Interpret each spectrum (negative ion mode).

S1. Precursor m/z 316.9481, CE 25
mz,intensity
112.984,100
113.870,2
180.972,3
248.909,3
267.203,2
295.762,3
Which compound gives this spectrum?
Reads as inorganic or metal-containing ion. (p = 0.80). Retention time: 410 s.

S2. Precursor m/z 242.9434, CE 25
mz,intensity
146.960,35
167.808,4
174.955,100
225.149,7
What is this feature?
Reads as inorganic or metal-containing ion. This scan alone may not settle the call. (p = 0.78) The spectrum may be mixed. Retention time: 411 s.

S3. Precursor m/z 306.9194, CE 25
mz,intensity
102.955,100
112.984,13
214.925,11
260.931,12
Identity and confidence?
Reads as inorganic or metal-containing ion. (p = 0.80). Retention time: 411 s.

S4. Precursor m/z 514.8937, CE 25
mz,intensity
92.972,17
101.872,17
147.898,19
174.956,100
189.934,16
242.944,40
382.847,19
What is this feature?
Reads as inorganic or metal-containing ion. (p = 0.65). Retention time: 412 s.

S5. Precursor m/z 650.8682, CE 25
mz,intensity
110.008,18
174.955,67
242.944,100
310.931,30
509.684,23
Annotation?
Reads as inorganic or metal-containing ion. (p = 0.80). Retention time: 412 s.

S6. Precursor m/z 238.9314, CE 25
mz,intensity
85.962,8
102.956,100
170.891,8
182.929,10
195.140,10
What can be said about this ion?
Reads as inorganic or metal-containing ion. (p = 0.65). Retention time: 413 s.

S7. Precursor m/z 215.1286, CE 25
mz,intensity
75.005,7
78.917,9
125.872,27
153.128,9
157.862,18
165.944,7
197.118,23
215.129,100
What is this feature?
Ion C11H19O4-, likely [M-H]- of C11H20O4; structure open. The spectrum may be mixed. Retention time: 413 s.

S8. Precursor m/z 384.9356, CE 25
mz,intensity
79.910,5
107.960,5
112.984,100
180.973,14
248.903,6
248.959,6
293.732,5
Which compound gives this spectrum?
Likely salt cluster ion: C6O6F9Na2-. (p = 0.96). Retention time: 413 s.

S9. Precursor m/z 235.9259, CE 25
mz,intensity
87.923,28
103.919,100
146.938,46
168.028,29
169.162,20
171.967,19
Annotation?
Reads as inorganic or metal-containing ion. (p = 0.80). Retention time: 414 s.

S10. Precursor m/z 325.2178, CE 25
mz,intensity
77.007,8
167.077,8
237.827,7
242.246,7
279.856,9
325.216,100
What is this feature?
Best ion formula, uncertain: C22H29O2-. This scan alone may not settle the call. Retention time: 414 s.

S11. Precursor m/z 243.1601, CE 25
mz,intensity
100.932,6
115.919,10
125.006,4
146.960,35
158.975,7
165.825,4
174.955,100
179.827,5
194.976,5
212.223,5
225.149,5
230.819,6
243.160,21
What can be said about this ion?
Best ion formula, uncertain: C13H23O4-. Much of the strong signal is not assigned to this ion. The spectrum may be mixed. Retention time: 414 s.

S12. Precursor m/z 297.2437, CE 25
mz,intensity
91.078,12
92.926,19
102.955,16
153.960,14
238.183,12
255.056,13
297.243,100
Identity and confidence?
Best ion formula, uncertain: C18H33O3-. Retention time: 414 s.

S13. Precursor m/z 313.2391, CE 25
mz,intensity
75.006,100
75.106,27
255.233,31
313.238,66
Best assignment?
Best ion formula, uncertain: C18H33O4-. This scan alone may not settle the call. Retention time: 415 s.

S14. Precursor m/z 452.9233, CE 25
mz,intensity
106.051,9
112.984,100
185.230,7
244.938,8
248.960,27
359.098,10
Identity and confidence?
Reads as inorganic or metal-containing ion. (p = 0.65). Retention time: 415 s.

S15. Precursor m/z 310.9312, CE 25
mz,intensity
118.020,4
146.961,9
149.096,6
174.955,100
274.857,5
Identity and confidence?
Reads as inorganic or metal-containing ion. (p = 0.65) The spectrum may be mixed. Retention time: 416 s.

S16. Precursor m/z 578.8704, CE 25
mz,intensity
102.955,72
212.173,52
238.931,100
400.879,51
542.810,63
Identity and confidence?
Reads as inorganic or metal-containing ion. (p = 0.65). Retention time: 416 s.

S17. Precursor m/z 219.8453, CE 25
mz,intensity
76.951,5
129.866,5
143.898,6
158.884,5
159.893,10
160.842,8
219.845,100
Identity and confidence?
Reads as inorganic or metal-containing ion. (p = 0.80). Retention time: 416 s.

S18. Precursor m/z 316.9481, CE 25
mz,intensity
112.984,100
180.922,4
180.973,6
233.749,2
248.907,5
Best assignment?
Reads as inorganic or metal-containing ion. (p = 0.80). Retention time: 417 s.

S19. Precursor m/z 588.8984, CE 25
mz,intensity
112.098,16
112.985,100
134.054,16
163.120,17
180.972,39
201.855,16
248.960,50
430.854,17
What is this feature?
Reads as inorganic or metal-containing ion. (p = 0.80). Retention time: 417 s.

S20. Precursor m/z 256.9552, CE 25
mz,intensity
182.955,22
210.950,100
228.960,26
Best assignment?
Reads as inorganic or metal-containing ion. (p = 0.80) The spectrum may be mixed. Retention time: 418 s.

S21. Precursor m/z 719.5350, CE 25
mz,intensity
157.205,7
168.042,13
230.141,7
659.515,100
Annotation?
Probably SM 31:1;O2, C36H73N2O6P, as [M+CH3COO]-. (p = 0.82). Retention time: 419 s.
Peaks:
m/z 168.042 C4H11NO4P-
m/z 659.515 C36H72N2O6P- loss of C2H4O2

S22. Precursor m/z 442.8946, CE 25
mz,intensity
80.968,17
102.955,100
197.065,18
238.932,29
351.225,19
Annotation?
Reads as inorganic or metal-containing ion. (p = 0.65). Retention time: 419 s.

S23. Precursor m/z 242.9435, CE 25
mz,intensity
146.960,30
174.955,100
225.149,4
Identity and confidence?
Reads as inorganic or metal-containing ion. This scan alone may not settle the call. (p = 0.78) The spectrum may be mixed. Retention time: 419 s.

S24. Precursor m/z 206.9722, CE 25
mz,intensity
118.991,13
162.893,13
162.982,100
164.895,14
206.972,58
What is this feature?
Reads as inorganic or metal-containing ion. (p = 0.80). Retention time: 419 s.

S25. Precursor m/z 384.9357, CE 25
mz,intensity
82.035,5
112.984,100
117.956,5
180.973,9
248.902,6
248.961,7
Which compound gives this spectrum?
Likely salt cluster ion: C6O6F9Na2-. (p = 0.96). Retention time: 420 s.

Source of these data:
Sample origin: Homo sapiens
Acquired on: Thermo Q Exactive Orbitrap
Sample metadata: blank injection
Method: negative ion mode
Material: renal cancer cells
Genotype: control shRNA (shNC)
Extract: methanol-chloroform lipid extraction
Strain: RCC4
Medium: DMEM with 10% fetal bovine serum
Data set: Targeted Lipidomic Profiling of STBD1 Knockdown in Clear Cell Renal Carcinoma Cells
